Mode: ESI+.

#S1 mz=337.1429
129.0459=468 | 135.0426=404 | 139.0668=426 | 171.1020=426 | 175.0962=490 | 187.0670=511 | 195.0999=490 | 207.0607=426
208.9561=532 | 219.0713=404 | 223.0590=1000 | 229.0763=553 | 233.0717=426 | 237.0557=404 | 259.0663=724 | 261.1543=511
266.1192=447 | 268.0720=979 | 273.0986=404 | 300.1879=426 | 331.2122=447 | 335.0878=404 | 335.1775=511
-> Tentative composition C19H22NaO4+. This ion alone may not settle the call. RT = 2.2 min

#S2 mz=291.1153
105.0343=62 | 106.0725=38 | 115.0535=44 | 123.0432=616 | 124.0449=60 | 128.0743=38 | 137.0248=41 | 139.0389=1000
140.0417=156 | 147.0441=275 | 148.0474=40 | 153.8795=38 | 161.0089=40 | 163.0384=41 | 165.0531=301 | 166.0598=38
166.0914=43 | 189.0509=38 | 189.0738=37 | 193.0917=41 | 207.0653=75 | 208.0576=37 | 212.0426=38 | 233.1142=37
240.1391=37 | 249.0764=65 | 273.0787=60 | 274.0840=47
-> Tentative composition C11H19N2O7+. This spectrum alone may not be enough to confirm it. RT = 1.9 min.
Structure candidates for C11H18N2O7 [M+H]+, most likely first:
COC(=O)CCC(NC(=O)CCC(N)C(=O)O)C(=O)O (in silico), p=8%
NC(=O)CCC(NC(CCCC(=O)O)C(=O)O)C(=O)O, p=4%
something else, p=88%
Peak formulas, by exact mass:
165.0531 C9H9O3+
163.0384 C9H7O3+
147.0441 C9H7O2+
139.0389 C7H7O3+
123.0432 C7H7O2+
115.0535 C9H7+
105.0343 C7H5O+

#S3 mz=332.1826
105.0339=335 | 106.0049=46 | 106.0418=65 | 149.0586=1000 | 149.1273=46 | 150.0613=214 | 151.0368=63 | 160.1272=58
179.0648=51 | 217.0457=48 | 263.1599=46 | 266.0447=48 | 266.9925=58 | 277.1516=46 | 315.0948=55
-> Tentative composition C19H26NO4+. A better scan would help confirm this. RT = 1.6 min.
Peak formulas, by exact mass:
263.1599 C16H23O3+
151.0368 C8H7O3+
149.0586 C9H9O2+
105.0339 C7H5O+

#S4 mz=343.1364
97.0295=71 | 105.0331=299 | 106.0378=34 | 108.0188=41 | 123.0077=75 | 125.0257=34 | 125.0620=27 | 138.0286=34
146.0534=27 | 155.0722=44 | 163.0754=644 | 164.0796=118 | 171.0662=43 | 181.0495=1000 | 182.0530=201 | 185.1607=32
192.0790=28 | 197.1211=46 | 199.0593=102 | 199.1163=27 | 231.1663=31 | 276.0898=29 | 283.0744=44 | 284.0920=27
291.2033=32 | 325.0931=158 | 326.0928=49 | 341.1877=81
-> Tentative composition C17H19N4O4+. A better scan would help confirm this. RT = 2.8 min.
Peak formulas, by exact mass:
199.0593 C10H7N4O+
163.0754 C10H11O2+
108.0188 C4H2N3O+
105.0331 C7H5O+
97.0295 C5H5O2+

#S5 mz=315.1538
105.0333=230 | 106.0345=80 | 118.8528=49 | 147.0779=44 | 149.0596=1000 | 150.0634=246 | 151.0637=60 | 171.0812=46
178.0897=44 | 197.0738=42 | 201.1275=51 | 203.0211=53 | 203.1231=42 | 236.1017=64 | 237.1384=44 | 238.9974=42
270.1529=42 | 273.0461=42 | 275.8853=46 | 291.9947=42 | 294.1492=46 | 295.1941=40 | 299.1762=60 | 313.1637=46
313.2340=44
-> Tentative composition C17H24NaO4+. RT = 0.8 min.
Structure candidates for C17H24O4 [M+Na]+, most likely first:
2-octanoyloxyethyl benzoate, CCCCCCCC(=O)OCCOC(=O)c1ccccc1, p=19%
2-(2-ethylhexanoyloxy)ethyl benzoate, CCCCC(CC)C(=O)OCCOC(=O)c1ccccc1, p=5%
something else, p=76%
Peak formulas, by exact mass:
201.1275 C14H17O+
171.0812 C12H11O+
149.0596 C9H9O2+
105.0333 C7H5O+

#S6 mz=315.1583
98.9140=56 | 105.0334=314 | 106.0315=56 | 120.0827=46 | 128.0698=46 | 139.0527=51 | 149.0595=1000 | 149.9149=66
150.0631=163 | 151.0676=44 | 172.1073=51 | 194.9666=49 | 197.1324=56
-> Tentative composition C19H23O4+. RT = 1.6 min.
Peak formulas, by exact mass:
197.1324 C15H17+
149.0595 C9H9O2+
139.0527 C11H7+
105.0334 C7H5O+

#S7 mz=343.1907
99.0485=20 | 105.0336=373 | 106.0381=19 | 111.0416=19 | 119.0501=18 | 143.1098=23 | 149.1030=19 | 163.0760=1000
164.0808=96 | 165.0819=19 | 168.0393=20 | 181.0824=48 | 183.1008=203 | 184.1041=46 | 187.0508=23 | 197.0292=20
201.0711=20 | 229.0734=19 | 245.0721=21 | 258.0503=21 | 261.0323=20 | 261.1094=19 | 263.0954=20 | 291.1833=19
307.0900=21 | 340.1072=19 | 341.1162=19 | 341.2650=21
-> Tentative composition C21H27O4+. RT = 1.4 min.
Peak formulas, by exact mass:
183.1008 C10H15O3+
163.0760 C10H11O2+
105.0336 C7H5O+

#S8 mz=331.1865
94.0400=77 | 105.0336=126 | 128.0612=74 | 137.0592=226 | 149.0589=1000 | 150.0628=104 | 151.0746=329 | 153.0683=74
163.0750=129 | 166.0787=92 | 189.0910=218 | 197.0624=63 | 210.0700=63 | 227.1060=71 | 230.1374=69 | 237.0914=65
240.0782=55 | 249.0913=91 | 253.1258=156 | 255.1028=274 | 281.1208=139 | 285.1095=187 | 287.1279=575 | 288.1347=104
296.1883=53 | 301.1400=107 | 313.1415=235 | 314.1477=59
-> Tentative composition C20H27O4+. A better scan would help confirm this. RT = 2.8 min.
Peak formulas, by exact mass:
301.1400 C18H21O4+
287.1279 C17H19O4+
227.1060 C15H15O2+
189.0910 C12H13O2+
163.0750 C10H11O2+
153.0683 C12H9+
151.0746 C9H11O2+
149.0589 C9H9O2+
137.0592 C8H9O2+
105.0336 C7H5O+

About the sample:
Species: Homo sapiens
Instrument: maXis
Sample: material: skin swab
Dataset: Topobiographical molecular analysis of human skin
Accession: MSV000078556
